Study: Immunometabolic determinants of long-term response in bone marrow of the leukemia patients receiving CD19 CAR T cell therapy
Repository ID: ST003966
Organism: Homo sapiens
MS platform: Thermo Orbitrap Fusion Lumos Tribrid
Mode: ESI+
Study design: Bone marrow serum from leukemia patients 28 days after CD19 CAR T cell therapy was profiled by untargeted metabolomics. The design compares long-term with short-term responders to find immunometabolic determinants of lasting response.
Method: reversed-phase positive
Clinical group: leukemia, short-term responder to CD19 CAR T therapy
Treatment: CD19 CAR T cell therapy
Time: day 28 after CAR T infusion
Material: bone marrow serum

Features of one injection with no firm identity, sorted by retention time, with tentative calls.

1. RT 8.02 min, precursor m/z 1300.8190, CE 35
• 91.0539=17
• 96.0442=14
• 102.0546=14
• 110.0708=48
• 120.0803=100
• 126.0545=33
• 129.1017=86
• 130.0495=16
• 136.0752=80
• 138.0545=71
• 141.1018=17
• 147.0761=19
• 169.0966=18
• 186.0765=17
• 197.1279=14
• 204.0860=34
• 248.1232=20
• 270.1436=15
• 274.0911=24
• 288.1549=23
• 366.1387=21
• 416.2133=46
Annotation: By mass alone: 169.0966 C8H13N2O2+, 147.0761 C5H11N2O3+, 141.1018 C7H13N2O+, 138.0545 C7H8NO2+, 136.0752 C8H10NO+, 130.0495 C5H8NO3+, 129.1017 C6H13N2O+, 126.0545 C6H8NO2+, 120.0803 C8H10N+, 110.0708 C5H8N3+, 102.0546 C4H8NO2+, 96.0442 C5H6NO+, 91.0539 C7H7+. Often a marker: 136.0752 (tyrosine immonium), 120.0803 (phenylalanine immonium), 110.0708 (histidine immonium); isomers are possible.

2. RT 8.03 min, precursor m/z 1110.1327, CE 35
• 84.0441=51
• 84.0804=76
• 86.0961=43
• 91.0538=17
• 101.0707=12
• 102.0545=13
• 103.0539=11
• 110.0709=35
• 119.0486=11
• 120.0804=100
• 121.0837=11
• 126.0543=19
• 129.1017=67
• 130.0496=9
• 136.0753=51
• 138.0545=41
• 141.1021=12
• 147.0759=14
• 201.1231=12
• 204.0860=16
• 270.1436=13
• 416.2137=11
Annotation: By mass alone: 147.0759 C5H11N2O3+, 141.1021 C7H13N2O+, 138.0545 C7H8NO2+, 136.0753 C8H10NO+, 130.0496 C5H8NO3+, 129.1017 C6H13N2O+, 126.0543 C6H8NO2+, 120.0804 C8H10N+, 110.0709 C5H8N3+, 103.0539 C8H7+, 102.0545 C4H8NO2+, 101.0707 C4H9N2O+, 91.0538 C7H7+, 86.0961 C5H12N+, 84.0804 C5H10N+, 84.0441 C4H6NO+. Often a marker: 136.0753 (tyrosine immonium), 120.0804 (phenylalanine immonium), 110.0709 (histidine immonium); isomers are possible.

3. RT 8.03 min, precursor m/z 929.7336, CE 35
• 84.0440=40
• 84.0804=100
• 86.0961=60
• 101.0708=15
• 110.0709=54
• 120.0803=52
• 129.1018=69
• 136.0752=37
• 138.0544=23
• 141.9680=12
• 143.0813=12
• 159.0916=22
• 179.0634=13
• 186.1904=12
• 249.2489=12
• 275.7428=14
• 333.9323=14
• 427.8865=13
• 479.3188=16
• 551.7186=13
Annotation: By mass alone: 159.0916 C10H11N2+, 143.0813 C6H11N2O2+, 138.0544 C7H8NO2+, 136.0752 C8H10NO+, 129.1018 C6H13N2O+, 120.0803 C8H10N+, 110.0709 C5H8N3+, 101.0708 C4H9N2O+, 86.0961 C5H12N+, 84.0804 C5H10N+, 84.0440 C4H6NO+. Often a marker: 159.0916 (tryptophan immonium), 136.0752 (tyrosine immonium), 120.0803 (phenylalanine immonium); isomers are possible.
